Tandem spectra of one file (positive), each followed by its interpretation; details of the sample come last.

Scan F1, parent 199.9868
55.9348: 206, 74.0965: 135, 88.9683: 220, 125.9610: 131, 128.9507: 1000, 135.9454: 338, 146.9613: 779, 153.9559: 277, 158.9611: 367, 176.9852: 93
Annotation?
Reads as inorganic or metal-containing ion. Confidence 0.80. Retention 139 s.

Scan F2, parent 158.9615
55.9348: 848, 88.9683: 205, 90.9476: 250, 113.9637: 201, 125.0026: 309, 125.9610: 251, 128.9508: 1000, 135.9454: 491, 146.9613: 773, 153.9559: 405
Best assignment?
Reads as inorganic or metal-containing ion. Confidence 0.80. Retention 139 s.

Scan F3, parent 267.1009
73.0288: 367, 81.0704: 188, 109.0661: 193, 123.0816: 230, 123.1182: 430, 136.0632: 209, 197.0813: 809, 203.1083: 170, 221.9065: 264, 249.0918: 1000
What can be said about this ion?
Low-mass fragments fit 81.0704 C6H9+, 73.0288 C3H5O2+. Retention 140 s.

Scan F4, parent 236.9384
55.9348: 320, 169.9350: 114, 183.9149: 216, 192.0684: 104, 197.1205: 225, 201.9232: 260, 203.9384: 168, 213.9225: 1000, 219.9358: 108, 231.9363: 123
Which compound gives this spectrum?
Reads as inorganic or metal-containing ion. Confidence 0.80. Retention 142 s.

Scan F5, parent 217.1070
101.0597: 180 C5H9O2+, 111.0440: 582 C6H7O2+, 129.0548: 194 C6H9O3+ loss of C4H8O2, 155.0702: 1000 C8H11O3+ loss of C2H6O2, 172.9529: 212, 173.0808: 780 C8H13O4+ loss of C2H4O, 176.9718: 229, 194.9436: 468, 200.1284: 453, 217.1068: 857 C10H17O5+ precursor
Identity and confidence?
Tentatively Lactone G (AA-DEG), O=C1CCCCC(=O)OCCOCCO1 (C10H16O5, [M+H]+). Confidence 0.59. Retention 144 s.
Chance of each structure for C10H16O5 [M+H]+: Lactone G (AA-DEG), O=C1CCCCC(=O)OCCOCCO1 (0.59) | something else (0.41)

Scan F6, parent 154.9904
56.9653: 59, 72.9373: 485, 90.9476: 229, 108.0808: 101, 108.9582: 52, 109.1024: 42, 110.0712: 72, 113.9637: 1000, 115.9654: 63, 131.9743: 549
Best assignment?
Reads as inorganic or metal-containing ion. Confidence 0.80. Retention 147 s.

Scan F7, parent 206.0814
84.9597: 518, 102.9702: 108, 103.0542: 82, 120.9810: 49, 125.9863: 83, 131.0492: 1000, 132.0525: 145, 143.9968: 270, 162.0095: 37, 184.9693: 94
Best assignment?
Composition C11H12NO3+; not identified further. Much of the strong signal is not assigned to this ion. Retention 147 s.

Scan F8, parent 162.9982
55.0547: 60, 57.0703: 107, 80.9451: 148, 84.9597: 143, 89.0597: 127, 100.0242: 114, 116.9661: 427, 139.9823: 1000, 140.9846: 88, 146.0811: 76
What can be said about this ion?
Reads as inorganic or metal-containing ion. Confidence 0.80. Retention 150 s.

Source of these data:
Organism or sample type: Homo sapiens
Instrument: Q Exactive
Study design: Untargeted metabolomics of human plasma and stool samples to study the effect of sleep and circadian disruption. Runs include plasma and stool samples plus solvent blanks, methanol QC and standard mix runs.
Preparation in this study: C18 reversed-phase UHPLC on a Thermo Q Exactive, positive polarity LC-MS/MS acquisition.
Material: blood plasma
Method: C18 RP-UHPLC, positive mode, Q Exactive
Study: ONR HumanStudy
Accession: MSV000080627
